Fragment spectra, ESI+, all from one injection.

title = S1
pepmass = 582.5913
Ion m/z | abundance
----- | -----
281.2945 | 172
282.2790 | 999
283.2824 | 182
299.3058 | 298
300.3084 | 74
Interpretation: [M+NH4]+ of C36H72N2O2; probably N-[2-(hexadecanoylamino)ethyl]octadecanamide, CCCCCCCCCCCCCCCCCC(=O)NCCNC(=O)CCCCCCCCCCCCCCC or a near isomer. Estimated probability 0.71. Elutes at 10.4 min.
Peaks:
  299.3058: C18H39N2O+
  282.2790: C18H36NO+
  281.2945: C18H37N2+
Chance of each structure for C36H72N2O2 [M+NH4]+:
  N-[2-(hexadecanoylamino)ethyl]octadecanamide, CCCCCCCCCCCCCCCCCC(=O)NCCNC(=O)CCCCCCCCCCCCCCC: 71%
  none of these: 29%

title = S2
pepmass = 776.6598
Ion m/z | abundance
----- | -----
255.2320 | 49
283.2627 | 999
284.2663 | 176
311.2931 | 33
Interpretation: Ion formula probably C44H90NO9+. Estimated probability 0.66. Elutes at 11.4 min.
Peaks:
  283.2627: C18H35O2+
  255.2320: C16H31O2+
Chance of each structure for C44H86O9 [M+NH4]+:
  CCCCCCCCCCCCCCCC(=O)OCCOCCOCCOCCOCCOCCOC(=O)CCCCCCCCCCCCCCC: 45%
  none of these: 55%

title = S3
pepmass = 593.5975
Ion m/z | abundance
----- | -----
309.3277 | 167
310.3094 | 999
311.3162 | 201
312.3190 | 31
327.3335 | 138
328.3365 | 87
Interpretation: [M+H]+ of C38H76N2O2; probably CCCCCCCCCCCCCCCCCC(=O)NCCNC(=O)CCCCCCCCCCCCCCCCC or a near isomer. Class: Fatty Acyls. Estimated probability 0.74. Elutes at 9.5 min.
Peaks:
  327.3335: C20H43N2O+
  310.3094: C20H40NO+
  309.3277: C20H41N2+
Chance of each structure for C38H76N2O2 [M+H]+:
  CCCCCCCCCCCCCCCCCC(=O)NCCNC(=O)CCCCCCCCCCCCCCCCC: 74%
  none of these: 26%

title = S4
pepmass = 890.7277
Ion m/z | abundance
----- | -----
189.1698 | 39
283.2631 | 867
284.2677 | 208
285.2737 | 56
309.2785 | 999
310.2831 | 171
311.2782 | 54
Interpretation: Ion formula probably C50H100NO11+. Estimated probability 0.71. Elutes at 11.2 min.
Peaks:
  309.2785: C20H37O2+
  283.2631: C18H35O2+
Chance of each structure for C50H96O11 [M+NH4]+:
  CCCCCCCCC=CCCCCCCCC(=O)OCCOCCOCCOCCOCCOCCOCCOCCOC(=O)CCCCCCCCCCCCCCC (in silico): 20%
  none of these: 80%

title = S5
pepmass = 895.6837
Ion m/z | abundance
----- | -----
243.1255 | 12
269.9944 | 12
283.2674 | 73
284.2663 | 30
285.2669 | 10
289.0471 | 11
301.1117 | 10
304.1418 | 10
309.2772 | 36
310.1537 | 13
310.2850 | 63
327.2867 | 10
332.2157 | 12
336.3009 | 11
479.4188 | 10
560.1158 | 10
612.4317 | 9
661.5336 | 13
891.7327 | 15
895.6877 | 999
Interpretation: Ion formula probably C50H96NaO11+. Another ion of the same compound would help confirm this. Elutes at 11.2 min.

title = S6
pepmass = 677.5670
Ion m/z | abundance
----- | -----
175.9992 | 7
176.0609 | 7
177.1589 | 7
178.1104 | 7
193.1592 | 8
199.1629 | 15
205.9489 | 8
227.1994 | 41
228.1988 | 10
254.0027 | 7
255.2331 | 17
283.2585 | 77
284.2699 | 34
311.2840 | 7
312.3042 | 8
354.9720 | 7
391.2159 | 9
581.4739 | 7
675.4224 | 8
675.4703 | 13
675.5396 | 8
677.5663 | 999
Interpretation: Ion formula probably C42H77O6+. This scan alone may not settle the call. Elutes at 10.0 min.

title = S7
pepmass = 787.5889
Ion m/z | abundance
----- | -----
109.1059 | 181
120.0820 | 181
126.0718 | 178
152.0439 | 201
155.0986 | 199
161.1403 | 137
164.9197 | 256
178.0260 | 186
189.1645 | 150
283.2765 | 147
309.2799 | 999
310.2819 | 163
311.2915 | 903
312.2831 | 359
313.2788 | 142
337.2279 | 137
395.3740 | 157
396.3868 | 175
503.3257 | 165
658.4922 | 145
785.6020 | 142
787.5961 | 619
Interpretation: By mass alone: 161.1403 C6H17N4O+. Elutes at 9.6 min.

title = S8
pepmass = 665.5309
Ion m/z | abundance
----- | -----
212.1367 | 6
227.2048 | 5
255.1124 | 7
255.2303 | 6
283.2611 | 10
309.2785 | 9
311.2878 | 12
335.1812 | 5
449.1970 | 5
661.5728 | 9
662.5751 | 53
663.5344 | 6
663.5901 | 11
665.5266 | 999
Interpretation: Reads as inorganic or metal-containing ion. This scan alone may not settle the call. Estimated probability 0.78. Elutes at 10.7 min.

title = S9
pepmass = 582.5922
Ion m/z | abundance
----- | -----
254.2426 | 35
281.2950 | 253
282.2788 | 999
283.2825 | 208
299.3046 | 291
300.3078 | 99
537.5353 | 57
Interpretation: [M+NH4]+ of C36H72N2O2; probably N-[2-(hexadecanoylamino)ethyl]octadecanamide, CCCCCCCCCCCCCCCCCC(=O)NCCNC(=O)CCCCCCCCCCCCCCC or a near isomer. Estimated probability 0.71. Elutes at 10.4 min.
Peaks:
  537.5353: C34H69N2O2+ (C2H7N lost)
  299.3046: C18H39N2O+
  282.2788: C18H36NO+
  281.2950: C18H37N2+
Chance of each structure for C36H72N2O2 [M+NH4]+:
  N-[2-(hexadecanoylamino)ethyl]octadecanamide, CCCCCCCCCCCCCCCCCC(=O)NCCNC(=O)CCCCCCCCCCCCCCC: 71%
  none of these: 29%

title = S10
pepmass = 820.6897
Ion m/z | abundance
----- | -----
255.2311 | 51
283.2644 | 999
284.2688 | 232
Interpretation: Tentatively CCCCCCCCCCCCCCCC(=O)OCCOCCOCCOCCOCCOCCOCCOC(=O)CCCCCCCCCCCCCCC or a related isomer (C46H90O10, [M+NH4]+). Estimated probability 0.54. Elutes at 11.2 min.
Peaks:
  283.2644: C18H35O2+
  255.2311: C16H31O2+
Chance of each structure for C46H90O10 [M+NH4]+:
  CCCCCCCCCCCCCCCC(=O)OCCOCCOCCOCCOCCOCCOCCOC(=O)CCCCCCCCCCCCCCC: 54%
  none of these: 46%

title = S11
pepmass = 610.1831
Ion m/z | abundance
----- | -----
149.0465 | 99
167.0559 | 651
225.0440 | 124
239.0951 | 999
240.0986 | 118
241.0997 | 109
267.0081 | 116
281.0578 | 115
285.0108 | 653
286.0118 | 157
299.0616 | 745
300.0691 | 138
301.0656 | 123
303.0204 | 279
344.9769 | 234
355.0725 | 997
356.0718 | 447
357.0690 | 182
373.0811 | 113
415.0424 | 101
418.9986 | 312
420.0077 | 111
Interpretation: Reads as siloxane background ion. This scan alone may not settle the call. Estimated probability 0.93. Elutes at 10.1 min.

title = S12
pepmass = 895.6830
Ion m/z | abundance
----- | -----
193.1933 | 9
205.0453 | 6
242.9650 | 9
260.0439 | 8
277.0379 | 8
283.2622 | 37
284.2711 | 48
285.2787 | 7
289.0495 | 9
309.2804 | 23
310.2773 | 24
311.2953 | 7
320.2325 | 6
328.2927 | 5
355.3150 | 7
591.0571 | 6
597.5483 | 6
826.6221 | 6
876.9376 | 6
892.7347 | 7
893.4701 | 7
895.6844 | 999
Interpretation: Ion formula probably C50H96NaO11+. Another ion of the same compound would help confirm this. Estimated probability 0.69. Elutes at 11.2 min.
Peaks:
  895.6844: C50H96NaO11+ precursor
  597.5483: C37H73O5+
  311.2953: C20H39O2+
  309.2804: C20H37O2+
  285.2787: C18H37O2+
  283.2622: C18H35O2+

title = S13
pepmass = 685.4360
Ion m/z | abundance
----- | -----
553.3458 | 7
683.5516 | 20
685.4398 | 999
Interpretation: Ion formula C42H63NaO4P+; adduct and structure open. Another ion of the same compound would help confirm this. Elutes at 10.2 min.

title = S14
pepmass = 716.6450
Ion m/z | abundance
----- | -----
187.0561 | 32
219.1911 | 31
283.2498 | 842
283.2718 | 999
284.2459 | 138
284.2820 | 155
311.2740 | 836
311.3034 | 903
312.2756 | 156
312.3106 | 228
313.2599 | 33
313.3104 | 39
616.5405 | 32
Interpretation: Ion formula probably C42H86NO7+. This scan alone may not settle the call. Much of the strong signal is not assigned to this ion. Elutes at 9.7 min.

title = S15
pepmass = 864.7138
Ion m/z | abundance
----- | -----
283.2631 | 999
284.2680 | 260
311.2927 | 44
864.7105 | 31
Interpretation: Ion formula probably C55H94NO6+. Elutes at 11.1 min.
Peaks:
  864.7105: C55H94NO6+ precursor
  311.2927: C20H39O2+
  283.2631: C18H35O2+

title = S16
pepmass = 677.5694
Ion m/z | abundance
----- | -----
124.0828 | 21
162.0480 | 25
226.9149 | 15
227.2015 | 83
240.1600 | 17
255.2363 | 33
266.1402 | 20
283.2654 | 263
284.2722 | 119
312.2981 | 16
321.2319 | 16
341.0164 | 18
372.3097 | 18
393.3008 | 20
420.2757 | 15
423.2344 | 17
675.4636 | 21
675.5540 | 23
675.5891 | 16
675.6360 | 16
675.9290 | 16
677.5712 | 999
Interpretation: Ion formula probably C42H77O6+. Elutes at 10.0 min.

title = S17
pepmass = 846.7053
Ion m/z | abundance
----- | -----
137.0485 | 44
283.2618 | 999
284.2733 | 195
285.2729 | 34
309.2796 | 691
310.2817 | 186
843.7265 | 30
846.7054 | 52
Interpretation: C48H96NO10+; most likely C48H92O10 as [M+NH4]+. No structure assigned. Class: Glycerolipids. Estimated probability 0.87. Elutes at 11.3 min.
Peaks:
  846.7054: C48H96NO10+ precursor
  309.2796: C20H37O2+
  283.2618: C18H35O2+
Chance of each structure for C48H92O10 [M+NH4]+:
  CCCCCCCCC=CCCCCCCCC(=O)OCCOCCOCCOCCOCCOCCOCCOC(=O)CCCCCCCCCCCCCCC (in silico): 22%
  none of these: 78%

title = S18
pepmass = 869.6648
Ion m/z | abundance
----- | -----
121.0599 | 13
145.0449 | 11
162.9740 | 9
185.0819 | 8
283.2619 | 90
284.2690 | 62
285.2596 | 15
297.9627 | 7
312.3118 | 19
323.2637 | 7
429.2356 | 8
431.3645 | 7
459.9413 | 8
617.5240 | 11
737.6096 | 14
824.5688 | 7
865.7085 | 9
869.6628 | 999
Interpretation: Ion formula probably C55H90NaO6+. Elutes at 11.1 min.
Peaks:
  869.6628: C55H90NaO6+ precursor
  429.2356: C27H34NaO3+
  283.2619: C18H35O2+
  185.0819: C9H13O4+

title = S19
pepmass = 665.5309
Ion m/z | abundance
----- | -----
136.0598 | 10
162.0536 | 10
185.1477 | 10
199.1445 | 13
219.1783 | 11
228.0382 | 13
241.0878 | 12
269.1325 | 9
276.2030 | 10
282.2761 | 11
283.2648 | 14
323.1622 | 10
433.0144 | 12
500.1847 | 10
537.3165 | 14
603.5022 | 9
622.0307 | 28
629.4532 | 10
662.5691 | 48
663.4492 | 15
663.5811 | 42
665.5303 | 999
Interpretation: Reads as inorganic or metal-containing ion. This scan alone may not settle the call. Estimated probability 0.76. Elutes at 10.7 min.

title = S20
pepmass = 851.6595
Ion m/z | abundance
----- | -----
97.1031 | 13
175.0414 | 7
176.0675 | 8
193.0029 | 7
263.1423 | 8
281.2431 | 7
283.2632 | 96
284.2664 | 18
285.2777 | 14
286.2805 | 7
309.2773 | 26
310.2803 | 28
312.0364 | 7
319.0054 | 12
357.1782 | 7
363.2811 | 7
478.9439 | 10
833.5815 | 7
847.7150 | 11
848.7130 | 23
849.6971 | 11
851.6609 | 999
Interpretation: C48H92NaO10+; most likely C48H92O10 as [M+Na]+. No structure assigned. Class: Glycerolipids. Another ion of the same compound would help confirm this. Estimated probability 0.84. Elutes at 11.2 min.
Peaks:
  851.6609: C48H92NaO10+ precursor
  285.2777: C18H37O2+
  283.2632: C18H35O2+
  281.2431: C16H34NaO2+
  263.1423: C19H19O+

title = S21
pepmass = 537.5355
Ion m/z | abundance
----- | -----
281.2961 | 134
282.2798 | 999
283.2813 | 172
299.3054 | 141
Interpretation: Tentatively N-[2-(hexadecanoylamino)ethyl]hexadecanamide, CCCCCCCCCCCCCCCC(=O)NCCNC(=O)CCCCCCCCCCCCCCC or a related isomer (C34H68N2O2, [M+H]+). Class: Fatty Acyls. Estimated probability 0.68. Elutes at 10.4 min.
Peaks:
  299.3054: C18H39N2O+
  282.2798: C18H36NO+
  281.2961: C18H37N2+
Chance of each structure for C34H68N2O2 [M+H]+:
  N-[2-(hexadecanoylamino)ethyl]hexadecanamide, CCCCCCCCCCCCCCCC(=O)NCCNC(=O)CCCCCCCCCCCCCCC: 68%
  none of these: 32%

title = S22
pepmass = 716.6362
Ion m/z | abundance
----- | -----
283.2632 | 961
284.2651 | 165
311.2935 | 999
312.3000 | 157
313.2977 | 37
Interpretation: [M+NH4]+ of C42H82O7; probably CCCCCCCCCCCCCCCCCC(=O)OCCOCCOCCOCCOC(=O)CCCCCCCCCCCCCCC or a near isomer. Class: Glycerolipids. Estimated probability 0.79. Elutes at 9.8 min.
Peaks:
  311.2935: C20H39O2+
  283.2632: C18H35O2+
Chance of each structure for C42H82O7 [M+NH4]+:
  CCCCCCCCCCCCCCCCCC(=O)OCCOCCOCCOCCOC(=O)CCCCCCCCCCCCCCC: 79%
  none of these: 21%

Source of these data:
Organism: Actinomycetes
Title: T ISH SEVEN STRAIN MODELLING
